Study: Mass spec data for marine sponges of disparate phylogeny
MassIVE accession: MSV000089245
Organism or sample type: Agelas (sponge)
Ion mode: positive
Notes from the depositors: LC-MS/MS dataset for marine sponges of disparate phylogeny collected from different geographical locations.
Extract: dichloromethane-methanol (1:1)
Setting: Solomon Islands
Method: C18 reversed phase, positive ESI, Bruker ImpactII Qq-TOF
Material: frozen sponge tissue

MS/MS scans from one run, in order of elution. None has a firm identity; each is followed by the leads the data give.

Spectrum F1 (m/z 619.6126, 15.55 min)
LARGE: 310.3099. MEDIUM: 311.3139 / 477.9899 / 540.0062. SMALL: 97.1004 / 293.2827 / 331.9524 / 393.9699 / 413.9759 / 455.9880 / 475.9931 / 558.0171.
Best ion formula, uncertain: C40H79N2O2+.
Peaks:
97.1004 C7H13+
293.2827 C20H37O+
310.3099 C20H40NO+

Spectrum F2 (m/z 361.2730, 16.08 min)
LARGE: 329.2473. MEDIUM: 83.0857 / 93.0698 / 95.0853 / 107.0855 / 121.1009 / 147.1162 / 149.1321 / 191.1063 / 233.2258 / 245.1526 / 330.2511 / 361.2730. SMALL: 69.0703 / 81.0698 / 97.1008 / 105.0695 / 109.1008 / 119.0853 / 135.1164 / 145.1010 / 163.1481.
Best ion formula, uncertain: C23H37O3+.
Structure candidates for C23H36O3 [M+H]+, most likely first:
CCC(C=CC(C)C1CCC2C3=CC(=O)OC3(OC)CCC21C)C(C)C 0.16
something else 0.84
Peaks:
69.0703 C5H9+
81.0698 C6H9+
83.0857 C6H11+
93.0698 C7H9+
95.0853 C7H11+
97.1008 C7H13+
105.0695 C8H9+
107.0855 C8H11+
109.1008 C8H13+
119.0853 C9H11+
121.1009 C9H13+
135.1164 C10H15+
145.1010 C11H13+
147.1162 C11H15+
149.1321 C11H17+
163.1481 C12H19+
191.1063 C12H15O2+
233.2258 C17H29+
245.1526 C16H21O2+
329.2473 C22H33O2+
361.2730 C23H37O3+ precursor

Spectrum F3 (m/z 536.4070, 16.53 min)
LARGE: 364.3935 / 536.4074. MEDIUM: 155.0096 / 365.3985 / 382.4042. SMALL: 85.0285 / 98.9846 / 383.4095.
Tentatively the lipid LPE O-23:1 (C28H58NO6P, [M+H]+).
Peaks:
85.0285 C4H5O2+
98.9846 H4O4P+
155.0096 C3H8O5P+
364.3935 C25H50N+
382.4042 C25H52NO+
536.4074 C28H59NO6P+ precursor

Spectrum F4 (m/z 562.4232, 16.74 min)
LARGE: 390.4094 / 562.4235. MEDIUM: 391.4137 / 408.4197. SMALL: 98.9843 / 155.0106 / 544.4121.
Tentatively the lipid LPE O-25:2 (C30H60NO6P, [M+H]+).
Peaks:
98.9843 H4O4P+
155.0106 C3H8O5P+
390.4094 C27H52N+
408.4197 C27H54NO+
544.4121 C30H59NO5P+
562.4235 C30H61NO6P+ precursor

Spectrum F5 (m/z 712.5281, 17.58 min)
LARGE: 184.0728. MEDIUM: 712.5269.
Likely formula C40H74NO7P ([M+H]+, ion C40H75NO7P+). Likely class: Glycerophospholipids.
Peaks:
184.0728 C5H15NO4P+
712.5269 C40H75NO7P+ precursor

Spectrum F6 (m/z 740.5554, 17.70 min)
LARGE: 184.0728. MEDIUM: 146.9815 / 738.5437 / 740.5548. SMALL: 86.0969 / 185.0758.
Probably PC O-34:4, C42H78NO7P, as [M+H]+.
Peaks:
86.0969 C5H12N+
184.0728 C5H15NO4P+
740.5548 C42H79NO7P+ precursor

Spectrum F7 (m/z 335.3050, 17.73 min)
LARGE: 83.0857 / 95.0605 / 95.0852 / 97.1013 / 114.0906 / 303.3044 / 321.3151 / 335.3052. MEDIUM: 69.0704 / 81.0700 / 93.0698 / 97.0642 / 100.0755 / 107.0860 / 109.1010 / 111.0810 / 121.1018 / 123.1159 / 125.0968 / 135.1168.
Small ions: 135.1168 C10H15+, 123.1159 C9H15+, 111.0810 C7H11O+, 109.1010 C8H13+, 107.0860 C8H11+, 100.0755 C5H10NO+, 97.1013 C7H13+, 95.0852 C7H11+, 95.0605 C5H7N2+, 93.0698 C7H9+, 83.0857 C6H11+, 81.0700 C6H9+, 69.0704 C5H9+. Formula: undetermined. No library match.

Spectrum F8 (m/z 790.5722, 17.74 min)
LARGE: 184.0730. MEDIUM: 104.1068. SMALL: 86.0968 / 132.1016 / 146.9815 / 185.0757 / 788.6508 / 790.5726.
Probably PC O-38:7, C46H80NO7P, as [M+H]+.
Peaks:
86.0968 C5H12N+
104.1068 C5H14NO+
132.1016 C6H14NO2+
184.0730 C5H15NO4P+
790.5726 C46H81NO7P+ precursor

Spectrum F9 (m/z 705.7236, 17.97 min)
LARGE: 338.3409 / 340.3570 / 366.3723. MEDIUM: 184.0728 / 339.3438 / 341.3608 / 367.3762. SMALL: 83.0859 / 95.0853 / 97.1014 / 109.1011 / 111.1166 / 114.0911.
Small ions: 114.0911 C6H12NO+, 111.1166 C8H15+, 97.1014 C7H13+, 83.0859 C6H11+. Formula candidates: C46H93N2O2+ (71% of fragment height). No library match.

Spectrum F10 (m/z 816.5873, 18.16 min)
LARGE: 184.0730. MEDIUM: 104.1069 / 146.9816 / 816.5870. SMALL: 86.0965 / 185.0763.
Best ion formula, uncertain: C46H84NNaO7P+. Likely class: Glycerophospholipids.
Peaks:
86.0965 C5H12N+
104.1069 C5H14NO+
146.9816 C2H5NaO4P+
816.5870 C46H84NNaO7P+ precursor

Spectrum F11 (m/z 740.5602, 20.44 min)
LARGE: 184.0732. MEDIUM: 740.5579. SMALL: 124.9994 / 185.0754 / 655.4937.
Probably PC O-34:4, C42H78NO7P, as [M+H]+.
Peaks:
124.9994 C2H6O4P+
184.0732 C5H15NO4P+
740.5579 C42H79NO7P+ precursor

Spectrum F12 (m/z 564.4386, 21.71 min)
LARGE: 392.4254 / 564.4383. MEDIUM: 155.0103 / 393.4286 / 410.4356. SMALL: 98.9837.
Formula candidates: C30H63NO6P+ (80% of fragment height). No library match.

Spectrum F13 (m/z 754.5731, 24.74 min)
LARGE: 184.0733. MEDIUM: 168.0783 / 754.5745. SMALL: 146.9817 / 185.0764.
Best ion formula, uncertain: C43H81NO7P+.
Peaks:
168.0783 C5H15NO3P+
184.0733 C5H15NO4P+
754.5745 C43H81NO7P+ precursor
